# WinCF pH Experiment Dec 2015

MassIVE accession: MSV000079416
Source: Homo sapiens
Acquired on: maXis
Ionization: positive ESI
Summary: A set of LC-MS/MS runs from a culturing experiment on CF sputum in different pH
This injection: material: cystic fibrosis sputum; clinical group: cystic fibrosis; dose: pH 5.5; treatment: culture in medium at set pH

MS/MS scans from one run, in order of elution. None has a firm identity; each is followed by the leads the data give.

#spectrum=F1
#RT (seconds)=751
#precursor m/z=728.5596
107.088 10%
109.101 9% C8H13+
120.970 9%
133.131 10%
135.118 19%
149.128 10%
150.133 8%
165.164 8% C12H21+
166.101 22%
178.180 9%
184.072 13%
185.137 13%
207.236 10%
237.227 8%
262.180 10% C16H24NO2+
263.282 9%
286.224 9%
287.247 8%
307.297 20% C21H39O+
308.307 11%
314.286 8%
337.273 100% C21H37O3+
338.279 15%
339.288 71% C21H39O3+
340.288 12%
343.333 8% C25H43+
361.275 13% C26H35N+•
362.279 9% C19H41NO3P+
390.283 12%
391.303 10%
392.293 30%
587.537 21% C39H71O3+
588.554 12%
589.548 14%
725.520 14%
726.519 12%
END
Tentative composition C41H79NO7P+. Class: Glycerophospholipids.

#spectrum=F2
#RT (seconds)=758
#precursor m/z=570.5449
123.117 8% C9H15+
124.085 5%
134.073 5%
149.138 5%
154.099 5%
166.100 5%
176.060 5%
195.096 9%
199.138 5%
247.103 6%
255.228 5%
255.286 5%
264.260 5%
265.274 12%
266.279 6%
278.284 5% C19H36N+
283.257 14%
284.268 5%
286.296 5%
310.351 6%
310.743 5%
311.294 100% C20H39O2+
312.297 23%
386.966 5%
437.275 5%
465.514 5%
511.449 5%
513.459 7%
521.587 6%
552.463 5%
567.317 6%
567.513 5%
567.640 5%
568.587 6%
568.691 6%
570.545 14% C35H72NO4+ (precursor)
END
Tentative composition C35H72NO4+. A better scan would help confirm this.

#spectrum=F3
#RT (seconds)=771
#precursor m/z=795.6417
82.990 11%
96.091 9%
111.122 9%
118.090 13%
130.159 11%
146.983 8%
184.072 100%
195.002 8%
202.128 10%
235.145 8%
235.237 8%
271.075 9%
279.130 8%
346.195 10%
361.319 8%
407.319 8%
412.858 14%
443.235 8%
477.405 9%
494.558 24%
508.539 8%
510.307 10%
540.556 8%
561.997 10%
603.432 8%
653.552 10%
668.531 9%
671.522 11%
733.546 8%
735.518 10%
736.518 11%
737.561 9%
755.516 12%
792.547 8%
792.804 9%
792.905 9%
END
Small ions: 130.159 C8H20N+.
